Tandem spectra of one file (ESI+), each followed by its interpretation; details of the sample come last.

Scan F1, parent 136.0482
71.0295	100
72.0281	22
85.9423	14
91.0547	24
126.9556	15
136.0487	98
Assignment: The ion is C4H7N3NaO+. Another ion of the same compound would help confirm this. Retention 344 s.

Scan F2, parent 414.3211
60.0813	14	C3H10N+
67.0546	11	C5H7+
69.0702	12	C5H9+
81.0703	19	C6H9+
83.0857	10	C6H11+
85.0285	19	C4H5O2+
90.9767	3
95.0854	36	C7H11+
97.1013	17	C7H13+
107.0859	4
109.1013	23	C8H13+
111.1170	11	C8H15+
119.0856	98	C9H11+
123.1169	13	C9H15+
135.0810	3
137.1326	11	C10H17+
145.0496	3
193.1949	9	C14H25+
211.2059	10	C14H27O+
414.3215	100	precursor
Assignment: The ion is C23H44NO5+. Retention 342 s.

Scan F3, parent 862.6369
70.0655	6	C4H8N+
72.0811	4
84.0445	5	C4H6NO+
84.0809	5	C5H10N+
86.0965	9	C5H12N+
115.0753	4	C6H11O2+
120.0809	6	C8H10N+
129.1022	5
213.1637	4	C16H21+
227.1432	4	C16H19O+
319.2427	9	C24H31+
337.2527	15	C24H33O+
369.2793	100	C25H37O2+
370.2831	13
387.2897	64	C25H39O3+
388.2938	9
405.2998	8	C25H41O4+
440.3386	5	C25H46NO5+
Assignment: Tentative composition C50H88NO10+. Another ion of the same compound would help confirm this. Retention 343 s.
